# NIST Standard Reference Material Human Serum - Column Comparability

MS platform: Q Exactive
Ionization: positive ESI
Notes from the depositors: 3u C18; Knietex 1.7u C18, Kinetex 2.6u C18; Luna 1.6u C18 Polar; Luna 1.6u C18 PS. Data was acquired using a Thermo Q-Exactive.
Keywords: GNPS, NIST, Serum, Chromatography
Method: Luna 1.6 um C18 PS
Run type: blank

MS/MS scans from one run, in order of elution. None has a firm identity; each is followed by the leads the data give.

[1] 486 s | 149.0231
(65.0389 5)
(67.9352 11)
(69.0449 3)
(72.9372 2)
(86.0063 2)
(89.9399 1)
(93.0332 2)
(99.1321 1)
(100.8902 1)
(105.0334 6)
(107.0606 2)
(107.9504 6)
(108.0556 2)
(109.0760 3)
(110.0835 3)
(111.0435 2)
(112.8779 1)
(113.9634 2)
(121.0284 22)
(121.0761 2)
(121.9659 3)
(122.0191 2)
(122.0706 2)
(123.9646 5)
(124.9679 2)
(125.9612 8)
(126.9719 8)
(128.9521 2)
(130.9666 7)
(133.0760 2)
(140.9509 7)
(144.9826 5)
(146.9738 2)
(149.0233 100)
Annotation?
Ion formula C8H5O3+; adduct and structure open.

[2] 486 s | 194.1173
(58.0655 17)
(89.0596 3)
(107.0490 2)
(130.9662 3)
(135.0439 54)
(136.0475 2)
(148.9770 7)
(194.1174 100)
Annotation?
Likely formula C11H16NO2 ([M]+, ion C11H16NO2+). Estimated probability 0.87.
Fragment ions: 58.0655 C3H8N+; 107.0490 C7H7O+; 135.0439 C8H7O2+; 194.1174 C11H16NO2+ precursor
Possible structures for C11H16NO2 [M]+ (probability): (4-carboxyphenyl)methyl-trimethylazanium, C[N+](C)(C)Cc1ccc(C(=O)O)cc1: 0.55; (3-carboxyphenyl)methyl-trimethylazanium, C[N+](C)(C)Cc1cccc(C(=O)O)c1: 0.06; not listed: 0.39

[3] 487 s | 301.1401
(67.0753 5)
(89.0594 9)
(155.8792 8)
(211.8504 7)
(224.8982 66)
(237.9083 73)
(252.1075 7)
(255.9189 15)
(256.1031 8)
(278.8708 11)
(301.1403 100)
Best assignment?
Ion formula C16H22NaO4+; adduct and structure open. Another ion of the same compound would help confirm this. Some main peaks are unassigned, so the spectrum may be mixed.
